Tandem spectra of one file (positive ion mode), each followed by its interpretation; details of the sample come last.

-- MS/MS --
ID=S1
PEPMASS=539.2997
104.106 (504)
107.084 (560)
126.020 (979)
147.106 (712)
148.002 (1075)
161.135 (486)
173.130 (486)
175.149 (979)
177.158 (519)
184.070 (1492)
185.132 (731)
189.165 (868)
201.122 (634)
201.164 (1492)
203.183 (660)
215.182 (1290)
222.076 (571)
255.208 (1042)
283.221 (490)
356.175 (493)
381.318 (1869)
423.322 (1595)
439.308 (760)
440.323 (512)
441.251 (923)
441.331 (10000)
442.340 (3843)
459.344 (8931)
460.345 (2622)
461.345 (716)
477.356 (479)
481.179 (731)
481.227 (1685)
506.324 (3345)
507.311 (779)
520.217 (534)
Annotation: Likely formula C27H48O7S ([M+Na]+, ion C27H48NaO7S+). Estimated probability 0.85. Elutes at 5.5 min.

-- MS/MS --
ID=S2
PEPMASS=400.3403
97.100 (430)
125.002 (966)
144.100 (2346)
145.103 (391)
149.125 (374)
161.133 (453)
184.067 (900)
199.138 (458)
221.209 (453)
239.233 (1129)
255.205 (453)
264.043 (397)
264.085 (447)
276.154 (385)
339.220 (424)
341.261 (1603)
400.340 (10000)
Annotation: Ion formula C23H46NO4+; adduct and structure open. Elutes at 5.9 min.

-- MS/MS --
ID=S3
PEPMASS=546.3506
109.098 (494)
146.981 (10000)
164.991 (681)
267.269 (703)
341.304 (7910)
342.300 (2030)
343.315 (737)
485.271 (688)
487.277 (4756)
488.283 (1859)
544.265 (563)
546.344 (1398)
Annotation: Probably LPC 18:0, C26H54NO7P, as [M+Na]+. Estimated probability 0.75. Elutes at 6.3 min.

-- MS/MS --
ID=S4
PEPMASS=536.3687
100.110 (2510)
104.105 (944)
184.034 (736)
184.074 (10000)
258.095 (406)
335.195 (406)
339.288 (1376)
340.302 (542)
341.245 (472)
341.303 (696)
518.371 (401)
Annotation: Probably LPC 19:1, C27H54NO7P, as [M+H]+. Estimated probability 0.83. Elutes at 6.3 min.

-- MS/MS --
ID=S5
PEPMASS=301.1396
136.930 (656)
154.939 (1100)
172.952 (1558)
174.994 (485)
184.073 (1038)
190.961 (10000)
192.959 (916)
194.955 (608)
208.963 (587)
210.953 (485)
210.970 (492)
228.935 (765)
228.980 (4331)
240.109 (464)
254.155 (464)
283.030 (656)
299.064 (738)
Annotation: Ion formula probably C16H22NaO4+. This ion alone may not settle the call. Much of the strong signal is not assigned to this ion. Elutes at 6.3 min.

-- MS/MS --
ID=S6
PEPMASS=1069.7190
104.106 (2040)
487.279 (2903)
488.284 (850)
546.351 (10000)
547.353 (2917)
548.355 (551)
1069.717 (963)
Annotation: Ion formula C52H108N2NaO14P2+; adduct and structure open. Much of the strong signal is not assigned to this ion. Elutes at 6.4 min.

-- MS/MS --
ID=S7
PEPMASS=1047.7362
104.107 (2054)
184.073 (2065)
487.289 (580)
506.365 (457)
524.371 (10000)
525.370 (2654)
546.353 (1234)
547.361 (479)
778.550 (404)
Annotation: Ion formula C52H109N2O14P2+; adduct and structure open. Much of the strong signal is not assigned to this ion. Elutes at 6.4 min.

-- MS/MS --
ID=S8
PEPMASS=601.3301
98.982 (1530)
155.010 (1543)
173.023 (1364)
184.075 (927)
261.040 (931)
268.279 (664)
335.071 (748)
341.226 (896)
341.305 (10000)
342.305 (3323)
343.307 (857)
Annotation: Probably LPI 18:0, C27H53O12P, as [M+H]+. Estimated probability 0.78. Elutes at 6.7 min.

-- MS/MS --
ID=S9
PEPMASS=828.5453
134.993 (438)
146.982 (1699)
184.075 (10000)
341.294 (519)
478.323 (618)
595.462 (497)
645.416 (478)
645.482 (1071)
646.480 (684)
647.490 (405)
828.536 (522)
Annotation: Ion formula probably C46H80NNaO8P+. Class: Glycerophospholipids. Estimated probability 0.89. Elutes at 6.8 min.

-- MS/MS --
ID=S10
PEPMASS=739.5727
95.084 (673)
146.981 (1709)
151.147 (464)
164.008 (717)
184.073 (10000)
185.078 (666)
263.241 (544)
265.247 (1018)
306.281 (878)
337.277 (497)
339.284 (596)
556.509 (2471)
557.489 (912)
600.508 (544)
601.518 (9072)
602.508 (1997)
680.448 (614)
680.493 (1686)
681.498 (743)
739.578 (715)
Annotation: A weak lead: SM 37:4;O2, C42H79N2O6P, [M+H]+. Estimated probability 0.59. Elutes at 7.4 min.

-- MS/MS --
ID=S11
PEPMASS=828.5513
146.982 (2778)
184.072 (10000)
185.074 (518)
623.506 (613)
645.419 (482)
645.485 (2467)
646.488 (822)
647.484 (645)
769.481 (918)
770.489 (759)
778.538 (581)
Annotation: Ion formula probably C46H80NNaO8P+. Estimated probability 0.63. Elutes at 7.5 min.

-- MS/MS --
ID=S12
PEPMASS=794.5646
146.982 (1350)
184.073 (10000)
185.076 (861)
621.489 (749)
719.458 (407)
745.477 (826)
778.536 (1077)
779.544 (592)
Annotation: Likely formula C45H80NO8P ([M+H]+, ion C45H81NO8P+). Class: Glycerophospholipids. Estimated probability 0.90. Elutes at 7.5 min.

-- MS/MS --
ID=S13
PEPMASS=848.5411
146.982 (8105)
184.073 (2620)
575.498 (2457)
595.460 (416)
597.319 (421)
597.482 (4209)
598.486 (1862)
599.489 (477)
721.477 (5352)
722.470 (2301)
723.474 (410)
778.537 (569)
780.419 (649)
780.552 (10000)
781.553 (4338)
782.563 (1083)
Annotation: Ion formula probably C45H80NNaO10P+. This ion alone may not settle the call. Estimated probability 0.61. Elutes at 8.0 min.

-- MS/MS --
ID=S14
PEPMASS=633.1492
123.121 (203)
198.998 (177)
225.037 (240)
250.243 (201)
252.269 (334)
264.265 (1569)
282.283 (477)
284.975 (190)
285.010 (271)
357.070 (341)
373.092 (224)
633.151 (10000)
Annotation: Reads as siloxane background ion. A better scan would help confirm this. Estimated probability 0.93. Elutes at 8.1 min.

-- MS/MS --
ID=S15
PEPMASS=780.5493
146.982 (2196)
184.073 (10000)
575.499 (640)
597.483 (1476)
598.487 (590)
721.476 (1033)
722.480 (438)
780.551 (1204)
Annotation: Ion formula probably C42H80NNaO8P+. Estimated probability 0.62. Elutes at 8.5 min.

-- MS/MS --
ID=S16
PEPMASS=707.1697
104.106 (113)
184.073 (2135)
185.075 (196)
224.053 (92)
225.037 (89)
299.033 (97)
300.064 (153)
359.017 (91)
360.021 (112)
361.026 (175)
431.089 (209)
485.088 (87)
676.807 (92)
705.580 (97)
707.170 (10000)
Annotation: Reads as siloxane background ion. A better scan would help confirm this. Estimated probability 0.93. Elutes at 8.6 min.

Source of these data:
Source given for the study: animalia
Acquired on: maXis
Preparation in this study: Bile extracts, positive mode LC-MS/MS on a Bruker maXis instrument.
Method: positive mode LC-MS/MS, maXis
Material: bile
Dataset: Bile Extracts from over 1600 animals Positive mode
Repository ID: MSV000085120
